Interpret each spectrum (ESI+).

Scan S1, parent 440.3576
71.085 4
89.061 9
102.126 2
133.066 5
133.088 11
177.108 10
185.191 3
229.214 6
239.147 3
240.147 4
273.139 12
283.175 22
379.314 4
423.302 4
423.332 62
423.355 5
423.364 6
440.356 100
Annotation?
Tentatively CCCCCCCCCCOCCOCCOCCOCCOCCOCCO or a related isomer (C22H46O7, [M+NH4]+). Likely class: Organooxygen compounds. (p = 0.56). RT 71 s.
Chance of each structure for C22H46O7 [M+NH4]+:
- CCCCCCCCCCOCCOCCOCCOCCOCCOCCO (56%)
- CC(C)CCCCCCCOCCOCCOCCOCCOCCOCCO (5%)
- CCCCCC(CCC)COCCOCCOCCOCCOCCOCCO (3%)
- other (36%)
Peaks:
- 71.085 = C5H11+
- 89.061 = C4H9O2+
- 133.066 = C9H9O+
- 185.191 = C12H25O+
- 239.147 = C10H23O6+
- 283.175 = C12H27O7+
- 423.332 = C22H47O7+ (loss of NH3)
- 440.356 = precursor

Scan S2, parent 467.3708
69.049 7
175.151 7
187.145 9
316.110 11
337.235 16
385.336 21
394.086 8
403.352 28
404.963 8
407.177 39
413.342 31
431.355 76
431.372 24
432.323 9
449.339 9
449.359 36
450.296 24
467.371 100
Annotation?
Tentative composition C28H51O5+. RT 64 s.

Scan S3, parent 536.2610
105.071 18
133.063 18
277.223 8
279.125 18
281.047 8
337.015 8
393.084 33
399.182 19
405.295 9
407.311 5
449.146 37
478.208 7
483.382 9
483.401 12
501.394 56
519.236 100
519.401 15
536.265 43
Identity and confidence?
Precursor loses NH3 to 519.236. Low-mass fragments fit 105.071 C8H9+. No confident formula. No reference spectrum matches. RT 69 s.

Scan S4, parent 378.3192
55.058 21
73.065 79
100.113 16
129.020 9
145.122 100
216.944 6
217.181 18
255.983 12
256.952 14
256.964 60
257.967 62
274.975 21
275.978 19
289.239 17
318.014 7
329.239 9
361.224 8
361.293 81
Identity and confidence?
Precursor loses NH3 to 361.293. Tentative formulas, best first: C20H44NO5+, score 0.77. If C20H44NO5+: assigned ions: 361.293 C20H41O5+, 289.239 C16H33O4+, 217.181 C12H25O3+, 145.122 C8H17O2+, 73.065 C4H9O+. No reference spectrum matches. RT 66 s.

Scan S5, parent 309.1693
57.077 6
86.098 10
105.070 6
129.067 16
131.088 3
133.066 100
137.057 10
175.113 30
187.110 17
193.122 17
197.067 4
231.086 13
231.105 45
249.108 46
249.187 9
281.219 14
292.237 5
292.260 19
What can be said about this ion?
Tentative composition C17H25O5+. The call may need more than this one scan. RT 78 s.

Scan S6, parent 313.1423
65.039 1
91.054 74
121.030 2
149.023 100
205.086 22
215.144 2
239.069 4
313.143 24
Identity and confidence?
Likely Benzyl butyl phthalate, CCCCOC(=O)c1ccccc1C(=O)OCc1ccccc1 or a close isomer (C19H20O4, [M+H]+). Likely class: Benzene and substituted derivatives. (p = 0.81). RT 65 s.
Chance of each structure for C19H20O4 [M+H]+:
- Benzyl butyl phthalate, CCCCOC(=O)c1ccccc1C(=O)OCc1ccccc1 (45%)
- other (55%)
Peaks:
- 91.054 = C7H7+
- 149.023 = C8H5O3+
- 205.086 = C12H13O3+
- 313.143 = precursor

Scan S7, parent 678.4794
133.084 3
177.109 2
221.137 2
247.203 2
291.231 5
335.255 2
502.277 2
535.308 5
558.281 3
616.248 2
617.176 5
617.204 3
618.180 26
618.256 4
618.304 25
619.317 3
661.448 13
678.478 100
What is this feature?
Tentative composition C35H68NO11+. A better scan would help confirm this. RT 79 s.

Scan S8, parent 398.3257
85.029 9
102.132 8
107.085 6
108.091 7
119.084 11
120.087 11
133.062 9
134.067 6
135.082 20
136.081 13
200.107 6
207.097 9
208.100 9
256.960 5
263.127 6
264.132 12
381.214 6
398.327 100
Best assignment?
Low-mass fragments fit 135.082 C9H11O+, 107.085 C8H11+, 85.029 C4H5O2+. No confident formula. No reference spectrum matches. RT 78 s.

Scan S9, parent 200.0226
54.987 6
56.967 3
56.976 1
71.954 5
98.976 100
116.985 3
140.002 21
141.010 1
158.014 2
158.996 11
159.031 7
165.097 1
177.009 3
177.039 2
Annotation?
Reads as calcium adduct ion (CaC6H10NO4+). (p = 0.80). RT 78 s.

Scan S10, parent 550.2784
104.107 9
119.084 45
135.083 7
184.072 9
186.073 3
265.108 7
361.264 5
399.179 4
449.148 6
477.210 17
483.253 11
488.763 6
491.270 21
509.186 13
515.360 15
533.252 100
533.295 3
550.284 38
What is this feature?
Precursor loses NH3 to 533.252. Low-mass fragments fit 104.107 C5H14NO+. Tentative formulas, best first: C27H45NNaO7S+, score 0.19; C30H41NNaO7+, score 0.08. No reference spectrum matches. RT 79 s.

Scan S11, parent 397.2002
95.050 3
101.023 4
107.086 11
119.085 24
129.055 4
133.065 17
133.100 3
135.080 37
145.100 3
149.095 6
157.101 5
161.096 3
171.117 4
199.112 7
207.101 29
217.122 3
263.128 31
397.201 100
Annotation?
Tentative composition C24H29O5+. (p = 0.58). RT 68 s.
Chance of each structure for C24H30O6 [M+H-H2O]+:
- Dimethyldibenzylidene sorbitol, Cc1ccc(C2OC3COC(c4ccc(C)c(C)c4)OC3C(C(O)CO)O2)cc1C (10%)
- Cc1cc(C)cc(C2OC3COC(c4cc(C)cc(C)c4)OC3C(C(O)CO)O2)c1 (3%)
- other (87%)
Peaks:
- 95.050 = C6H7O+
- 101.023 = C4H5O3+
- 107.086 = C8H11+
- 119.085 = C9H11+
- 129.055 = C6H9O3+
- 133.065 = C9H9O+
- 133.100 = C10H13+
- 135.080 = C9H11O+
- 145.100 = C11H13+
- 149.095 = C10H13O+
- 157.101 = C12H13+
- 161.096 = C11H13O+
- 171.117 = C13H15+
- 199.112 = C14H15O+
- 207.101 = C12H15O3+
- 217.122 = C14H17O2+
- 263.128 = C15H19O4+
- 397.201 = precursor

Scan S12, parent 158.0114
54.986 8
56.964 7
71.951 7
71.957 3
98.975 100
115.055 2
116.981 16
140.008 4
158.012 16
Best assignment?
Reads as inorganic or metal-containing ion. (p = 0.80). RT 70 s.

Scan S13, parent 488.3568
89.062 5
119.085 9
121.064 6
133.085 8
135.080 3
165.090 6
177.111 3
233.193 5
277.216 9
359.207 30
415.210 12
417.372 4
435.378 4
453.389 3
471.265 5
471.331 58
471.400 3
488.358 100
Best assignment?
Likely CC(C)(C)CC(C)(C)c1ccc(OCCOCCOCCOCCOCCOCCO)cc1 (C26H46O7, [M+NH4]+). A better scan would help confirm this. (p = 0.71). RT 71 s.
Chance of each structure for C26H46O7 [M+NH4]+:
- CC(C)(C)CC(C)(C)c1ccc(OCCOCCOCCOCCOCCOCCO)cc1 (71%)
- other (29%)
Peaks:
- 119.085 = C9H11+
- 135.080 = C9H11O+
- 359.207 = C18H31O7+ (*c1ccc(OCCOCCOCCOCCOCCOCCO)cc1)
- 471.331 = C26H47O7+ (loss of NH3)
- 488.358 = precursor

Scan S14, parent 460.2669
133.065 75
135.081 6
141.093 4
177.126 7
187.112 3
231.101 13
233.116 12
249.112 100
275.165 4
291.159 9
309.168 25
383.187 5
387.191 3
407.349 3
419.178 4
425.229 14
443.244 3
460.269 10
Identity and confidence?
Likely formula C26H34O6 ([M+NH4]+, ion C26H38NO6+). (p = 0.82). RT 81 s.
Peaks:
- 133.065 = C9H9O+
- 135.081 = C9H11O+
- 231.101 = C14H15O3+
- 233.116 = C14H17O3+
- 249.112 = C14H17O4+
- 291.159 = C17H23O4+
- 309.168 = C17H25O5+
- 383.187 = C23H27O5+ (loss of C3H11NO)
- 460.269 = precursor

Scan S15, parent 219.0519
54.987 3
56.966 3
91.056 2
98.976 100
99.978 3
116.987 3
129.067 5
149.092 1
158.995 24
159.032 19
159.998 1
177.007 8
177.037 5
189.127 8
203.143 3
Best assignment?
Reads as metal adduct ion. (p = 0.60). RT 70 s.

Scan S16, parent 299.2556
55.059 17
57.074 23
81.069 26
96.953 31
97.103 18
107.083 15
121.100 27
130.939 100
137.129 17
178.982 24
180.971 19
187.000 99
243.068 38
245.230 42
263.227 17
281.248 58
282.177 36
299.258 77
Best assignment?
Tentative composition C18H35O3+. A better scan would help confirm this. Some main peaks are unassigned, so the spectrum may be mixed. RT 71 s.

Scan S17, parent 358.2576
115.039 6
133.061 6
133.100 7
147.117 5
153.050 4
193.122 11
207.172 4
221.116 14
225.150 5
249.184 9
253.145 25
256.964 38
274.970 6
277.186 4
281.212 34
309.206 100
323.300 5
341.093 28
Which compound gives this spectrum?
Tentative composition C19H36NO5+. (p = 0.54). RT 80 s.
Peaks:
- 115.039 = C5H7O3+
- 147.117 = C11H15+
- 193.122 = C12H17O2+
- 225.150 = C13H21O3+
- 249.184 = C16H25O2+
- 281.212 = C17H29O3+ (loss of C2H7NO2)
- 309.206 = C18H29O4+ (loss of CH7NO)

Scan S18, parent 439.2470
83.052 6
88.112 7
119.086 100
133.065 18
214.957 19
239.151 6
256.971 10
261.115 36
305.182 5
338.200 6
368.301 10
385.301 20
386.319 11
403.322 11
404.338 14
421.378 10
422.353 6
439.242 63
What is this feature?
Low-mass fragments fit 119.086 C9H11+, 88.112 C5H14N+. No confident formula. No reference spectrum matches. RT 63 s.

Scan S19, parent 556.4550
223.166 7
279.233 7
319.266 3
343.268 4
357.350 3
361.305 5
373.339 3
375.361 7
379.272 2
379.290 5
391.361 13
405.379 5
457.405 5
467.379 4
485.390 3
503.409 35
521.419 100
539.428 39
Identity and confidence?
Precursor loses NH3 to 539.428, H2O + NH3 to 521.419. No confident formula. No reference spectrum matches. RT 81 s.

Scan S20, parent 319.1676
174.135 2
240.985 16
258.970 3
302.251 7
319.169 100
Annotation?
Tentative composition C20H24NaO2+. Another ion of the same compound would help confirm this. RT 78 s.

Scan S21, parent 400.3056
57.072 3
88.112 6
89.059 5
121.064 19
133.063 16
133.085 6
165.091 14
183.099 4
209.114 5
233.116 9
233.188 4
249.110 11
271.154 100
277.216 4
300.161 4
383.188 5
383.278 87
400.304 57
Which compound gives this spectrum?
[M+NH4]+ of C22H38O5; best candidate, uncertain: Triton X-45(n=4), CC(C)(C)CC(C)(C)c1ccc(OCCOCCOCCOCCO)cc1. Likely class: Benzene and substituted derivatives. (p = 0.68). RT 73 s.
Chance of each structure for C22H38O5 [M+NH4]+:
- Triton X-45(n=4), CC(C)(C)CC(C)(C)c1ccc(OCCOCCOCCOCCO)cc1 (68%)
- CCCCCC(C)(C)c1ccc(OCCOCCOCCOCCO)cc1 (3%)
- other (29%)
Peaks:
- 121.064 = C8H9O+
- 165.091 = C10H13O2+
- 271.154 = C14H23O5+
- 383.278 = C22H39O5+ (loss of NH3)
- 400.304 = precursor

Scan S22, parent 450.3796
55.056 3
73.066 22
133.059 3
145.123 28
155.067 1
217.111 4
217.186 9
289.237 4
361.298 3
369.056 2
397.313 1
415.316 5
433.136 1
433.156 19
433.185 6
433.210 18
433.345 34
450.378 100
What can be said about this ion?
Tentative composition C24H52NO6+. The call may need more than this one scan. RT 81 s.

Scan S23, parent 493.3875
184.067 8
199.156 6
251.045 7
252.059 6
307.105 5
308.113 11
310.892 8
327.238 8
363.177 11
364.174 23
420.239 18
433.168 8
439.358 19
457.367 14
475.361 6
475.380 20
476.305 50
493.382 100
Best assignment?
Tentative composition C30H53O5+. RT 77 s.

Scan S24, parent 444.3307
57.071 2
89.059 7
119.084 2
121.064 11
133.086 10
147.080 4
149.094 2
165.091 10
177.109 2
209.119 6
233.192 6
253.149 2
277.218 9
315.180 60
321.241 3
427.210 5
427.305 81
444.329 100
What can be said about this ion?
Likely CC(C)(C)CC(C)(C)c1ccc(OCCOCCOCCOCCOCCO)cc1 (C24H42O6, [M+NH4]+). Likely class: Benzene and substituted derivatives. (p = 0.73). RT 71 s.
Chance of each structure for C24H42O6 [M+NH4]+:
- CC(C)(C)CC(C)(C)c1ccc(OCCOCCOCCOCCOCCO)cc1 (73%)
- CCCCCC(C)(C)c1ccc(OCCOCCOCCOCCOCCO)cc1 (5%)
- other (22%)
Peaks:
- 121.064 = C8H9O+
- 147.080 = C10H11O+
- 165.091 = C10H13O2+
- 233.192 = C16H25O+ (*CCOc1ccc(C(C)(C)CC(C)(C)C)cc1)
- 315.180 = C16H27O6+ (*c1ccc(OCCOCCOCCOCCOCCO)cc1)
- 427.305 = C24H43O6+ (loss of NH3)
- 444.329 = precursor

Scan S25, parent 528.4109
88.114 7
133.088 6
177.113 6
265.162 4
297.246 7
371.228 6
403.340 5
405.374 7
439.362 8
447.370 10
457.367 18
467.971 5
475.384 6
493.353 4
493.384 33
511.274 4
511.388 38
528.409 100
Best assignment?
Tentative composition C26H58NO9+. A better scan would help confirm this. RT 72 s.

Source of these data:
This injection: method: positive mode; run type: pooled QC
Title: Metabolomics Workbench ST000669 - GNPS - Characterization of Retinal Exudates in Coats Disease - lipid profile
Keywords: Metabolomics Workbench, ST000669, MS analysis
Repository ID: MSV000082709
